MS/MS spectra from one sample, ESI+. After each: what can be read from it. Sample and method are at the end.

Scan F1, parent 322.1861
(69.0706,6) "C5H9+";
(74.0970,16);
(75.9695,5);
(109.0648,9) "C7H9O+";
(133.0495,7) "C5H9O4+ (C9H19NO3 lost)";
(157.0495,100) "C7H9O4+ (C7H19NO3 lost)";
(188.1130,7);
(203.0914,17) "C9H15O5+ (C5H13NO2 lost)";
(258.1549,10);
(304.1575,13)
Interpretation: Likely formula C14H24O7 ([M+NH4]+, ion C14H28NO7+). Retention time: 6.0 min.
Ranked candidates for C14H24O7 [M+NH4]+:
- CCCCOC(=O)CC(O)(CC(=O)OCC)C(=O)OCC, p=8%
- CCOC(=O)CC(O)(CC(=O)OC(C)(C)C)C(=O)OCC (in silico), p=8%
- triethyl 2-ethoxypropane-1,2,3-tricarboxylate, CCOC(=O)CC(CC(=O)OCC)(OCC)C(=O)OCC, p=3%
- not listed, p=81%

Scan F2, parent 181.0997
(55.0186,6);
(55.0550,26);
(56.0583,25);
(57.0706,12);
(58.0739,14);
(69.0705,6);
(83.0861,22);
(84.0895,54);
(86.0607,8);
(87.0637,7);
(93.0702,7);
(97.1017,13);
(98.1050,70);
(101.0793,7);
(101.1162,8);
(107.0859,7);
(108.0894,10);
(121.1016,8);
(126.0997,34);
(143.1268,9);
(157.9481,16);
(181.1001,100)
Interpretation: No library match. Formula: undetermined. Small ions: 107.0859 C8H11+, 93.0702 C7H9+, 86.0607 C4H8NO+, 69.0705 C5H9+. Retention time: 5.8 min.

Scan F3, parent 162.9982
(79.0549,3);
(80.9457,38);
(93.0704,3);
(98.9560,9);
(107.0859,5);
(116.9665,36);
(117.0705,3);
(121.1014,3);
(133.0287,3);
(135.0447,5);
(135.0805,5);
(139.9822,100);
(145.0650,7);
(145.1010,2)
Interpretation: Likely inorganic or metal-containing ion. This scan alone may not settle the call. Retention time: 6.2 min.

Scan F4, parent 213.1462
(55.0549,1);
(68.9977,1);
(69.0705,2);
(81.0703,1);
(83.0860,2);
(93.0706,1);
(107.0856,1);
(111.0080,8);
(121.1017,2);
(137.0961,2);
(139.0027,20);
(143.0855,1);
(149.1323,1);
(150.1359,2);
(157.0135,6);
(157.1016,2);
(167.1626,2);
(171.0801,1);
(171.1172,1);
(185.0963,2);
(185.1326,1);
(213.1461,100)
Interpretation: Composition C10H22NaO3+; not identified further. Another ion of the same compound would help confirm this. Retention time: 6.0 min.

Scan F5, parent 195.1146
(55.0550,2) "C4H7+ (C4H13O3P lost)";
(57.0706,4) "C4H9+ (C4H11O3P lost)";
(69.0705,7) "C5H9+ (C3H11O3P lost)";
(71.0862,3) "C5H11+ (C3H9O3P lost)";
(83.0860,2) "C6H11+ (C2H9O3P lost)";
(107.0860,1) "C8H11+ (H9O3P lost)";
(111.0209,1) "C2H8O3P+ (C6H12 lost)";
(121.0416,5);
(123.0210,2) "C3H8O3P+ (C5H12 lost)";
(123.0805,1);
(125.0364,16) "C3H10O3P+ (C5H10 lost)";
(135.0568,3);
(135.0803,1);
(135.1169,1);
(137.0363,5) "C4H10O3P+ (C4H10 lost)";
(139.0519,15) "C4H12O3P+ (C4H8 lost)";
(151.0519,2) "C5H12O3P+ (C3H8 lost)";
(153.0676,6) "C5H14O3P+ (C3H6 lost)";
(159.0934,1);
(167.0833,1) "C6H16O3P+ (C2H4 lost)";
(177.1043,4);
(195.1147,100) "precursor"
Interpretation: Tentatively Octylphosphonic acid, CCCCCCCCP(=O)(O)O or a related isomer (C8H19O3P, [M+H]+). Likely class: Organic phosphonic acids and derivatives. Retention time: 6.3 min.
Ranked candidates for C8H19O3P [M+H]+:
- Octylphosphonic acid, CCCCCCCCP(=O)(O)O, p=42%
- not listed, p=58%

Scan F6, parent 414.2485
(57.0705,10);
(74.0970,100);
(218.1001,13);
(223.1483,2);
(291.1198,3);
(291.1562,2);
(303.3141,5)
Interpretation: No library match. Formula: undetermined. Small ions: 74.0970 C4H12N+, 57.0705 C4H9+. Retention time: 5.8 min.

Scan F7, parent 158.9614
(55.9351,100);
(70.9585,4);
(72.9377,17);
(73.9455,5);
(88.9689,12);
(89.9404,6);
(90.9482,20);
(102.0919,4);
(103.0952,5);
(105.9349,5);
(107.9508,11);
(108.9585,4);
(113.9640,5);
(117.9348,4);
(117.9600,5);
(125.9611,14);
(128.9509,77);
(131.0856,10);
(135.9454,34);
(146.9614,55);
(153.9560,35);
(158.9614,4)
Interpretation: Likely inorganic or metal-containing ion. Retention time: 5.8 min.

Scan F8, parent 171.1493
(55.0186,5) "C3H3O+ (C6H16N2 lost)";
(55.0550,8) "C4H7+ (C5H12N2O lost)";
(69.0705,3);
(72.0451,84) "C3H6NO+ (C6H13N lost)";
(83.0861,28) "C6H11+ (C3H8N2O lost)";
(89.0715,100) "C3H9N2O+ (C6H10 lost)";
(89.9070,2);
(89.9406,12);
(99.0805,3);
(100.1123,3);
(107.9508,7);
(111.0441,2);
(111.0807,2);
(125.9613,6);
(128.0621,5);
(130.0088,2);
(130.9665,12);
(143.0856,9);
(148.0184,3);
(148.9773,33);
(156.0937,13);
(171.1494,97) "precursor"
Interpretation: [M+H]+ of C9H18N2O; best candidate, uncertain: 3-Cyclohexyl-1,1-dimethylurea, CN(C)C(=O)NC1CCCCC1. Retention time: 6.2 min.
Ranked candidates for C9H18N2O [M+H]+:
- 3-Cyclohexyl-1,1-dimethylurea, CN(C)C(=O)NC1CCCCC1, p=55%
- not listed, p=45%

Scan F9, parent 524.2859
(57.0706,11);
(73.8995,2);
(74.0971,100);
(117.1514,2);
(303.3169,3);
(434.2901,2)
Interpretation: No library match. Formula candidates: C27H42NO9+ (score 0.35, explains 45%). Small ions: 74.0971 C4H12N+. Retention time: 5.8 min.

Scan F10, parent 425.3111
(57.0342,7) "C3H5O+";
(57.0706,2);
(59.0499,100) "C3H7O+";
(74.0971,21);
(75.1008,3);
(117.0913,15) "C6H13O2+"
Interpretation: Tentatively CC(O)COCC(C)OCC(C)OCC(C)OCC(C)OCC(C)OCC(C)O or a related isomer (C21H44O8, [M+H]+). Likely class: Organooxygen compounds. Retention time: 6.2 min.
Ranked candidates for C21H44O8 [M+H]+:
- PPG (7), CC(O)COC(C)COC(C)COC(C)COC(C)COC(C)COC(C)CO, p=30%
- CC(O)COCC(C)OCC(C)OCC(C)OCC(C)OCC(C)OCC(C)O, p=4%
- not listed, p=66%

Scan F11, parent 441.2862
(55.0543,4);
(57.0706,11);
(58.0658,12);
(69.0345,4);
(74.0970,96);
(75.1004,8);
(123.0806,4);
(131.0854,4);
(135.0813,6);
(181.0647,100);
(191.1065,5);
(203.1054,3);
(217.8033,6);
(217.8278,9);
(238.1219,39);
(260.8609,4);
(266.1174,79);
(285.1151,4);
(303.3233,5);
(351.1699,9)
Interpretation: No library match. Formula: undetermined. Small ions: 135.0813 C9H11O+, 74.0970 C4H12N+. Retention time: 6.1 min.

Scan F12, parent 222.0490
(55.0184,9) "C3H3O+ (C5H14BrN lost)";
(55.0550,39) "C4H7+ (C4H10BrNO lost)";
(57.0706,19) "C4H9+ (C4H8BrNO lost)";
(67.0550,4) "C5H7+ (C3H10BrNO lost)";
(69.0341,6) "C4H5O+ (C4H12BrN lost)";
(69.0704,12) "C5H9+ (C3H8BrNO lost)";
(72.0449,6) "C3H6NO+ (C5H11Br lost)";
(79.0548,6) "C6H7+ (C2H10BrNO lost)";
(81.0703,4) "C6H9+ (C2H8BrNO lost)";
(83.0495,4) "C5H7O+ (C3H10BrN lost)";
(83.0861,58) "C6H11+ (C2H6BrNO lost)";
(86.0603,8) "C4H8NO+ (C4H9Br lost)";
(97.1016,60) "C7H13+ (CH4BrNO lost)";
(100.0760,7) "C5H10NO+ (C3H7Br lost)";
(100.1122,11) "C6H14N+ (C2H3BrO lost)";
(107.0859,11) "C8H11+ (H6BrNO lost)";
(125.0964,31);
(142.1227,14) "C8H16NO+ (HBr lost)";
(161.0963,12);
(162.0910,4);
(218.7523,13);
(222.0490,100) "precursor"
Interpretation: Best ion formula, uncertain: C8H17BrNO+. Retention time: 6.2 min.
Ranked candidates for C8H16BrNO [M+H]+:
- CCCCCC(Br)CC(N)=O (in silico), p=6%
- 8-bromooctanamide, NC(=O)CCCCCCCBr, p=4%
- not listed, p=90%

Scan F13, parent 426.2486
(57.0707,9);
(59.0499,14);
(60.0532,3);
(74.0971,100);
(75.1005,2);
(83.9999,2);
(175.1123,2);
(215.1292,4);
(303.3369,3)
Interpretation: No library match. Formula candidates: C22H36NO7+ (score 0.30, explains 40%). Small ions: 74.0971 C4H12N+. Retention time: 6.3 min.

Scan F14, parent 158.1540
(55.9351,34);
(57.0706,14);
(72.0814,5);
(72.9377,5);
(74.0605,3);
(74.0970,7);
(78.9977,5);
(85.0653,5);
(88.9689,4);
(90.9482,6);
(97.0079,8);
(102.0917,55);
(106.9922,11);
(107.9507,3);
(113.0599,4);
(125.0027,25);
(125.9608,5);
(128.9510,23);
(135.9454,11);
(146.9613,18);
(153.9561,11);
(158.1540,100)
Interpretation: Likely formula C9H19NO ([M+H]+, ion C9H20NO+). Retention time: 5.8 min.

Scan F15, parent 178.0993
(55.0186,8) "C3H3O+ (C5H14ClN lost)";
(55.0549,48) "C4H7+ (C4H10ClNO lost)";
(57.0706,26) "C4H9+ (C4H8ClNO lost)";
(67.0548,4) "C5H7+ (C3H10ClNO lost)";
(69.0341,7) "C4H5O+ (C4H12ClN lost)";
(69.0705,9) "C5H9+ (C3H8ClNO lost)";
(72.0450,5) "C3H6NO+ (C5H11Cl lost)";
(74.0607,2);
(79.0548,5) "C6H7+ (C2H10ClNO lost)";
(81.0704,7) "C6H9+ (C2H8ClNO lost)";
(83.0497,4) "C5H7O+ (C3H10ClN lost)";
(83.0861,84) "C6H11+ (C2H6ClNO lost)";
(86.0606,17) "C4H8NO+ (C4H9Cl lost)";
(88.0763,4) "C4H10NO+ (C4H7Cl lost)";
(97.1016,84) "C7H13+ (CH4ClNO lost)";
(100.0761,12) "C5H10NO+ (C3H7Cl lost)";
(100.1125,14) "C6H14N+ (C2H3ClO lost)";
(107.0859,12);
(124.1125,3);
(125.0963,35);
(142.1227,11) "C8H16NO+ (HCl lost)";
(178.0993,100) "precursor"
Interpretation: Likely formula C8H16ClNO ([M+H]+, ion C8H17ClNO+). Retention time: 5.8 min.
Ranked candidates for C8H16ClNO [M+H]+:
- 8-chlorooctanamide, NC(=O)CCCCCCCCl, p=34%
- 3-chlorooctanamide, CCCCCC(Cl)CC(N)=O, p=6%
- not listed, p=60%

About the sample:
Source given for the study: environmental samples
Instrument: Q Exactive HF
Preparation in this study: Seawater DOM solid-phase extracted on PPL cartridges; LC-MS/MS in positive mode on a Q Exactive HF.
Sample metadata: extract: PPL solid-phase extraction; material: seawater dissolved organic matter; setting: incubation experiment E2; method: LC-MS/MS positive mode, Q Exactive HF
Dataset: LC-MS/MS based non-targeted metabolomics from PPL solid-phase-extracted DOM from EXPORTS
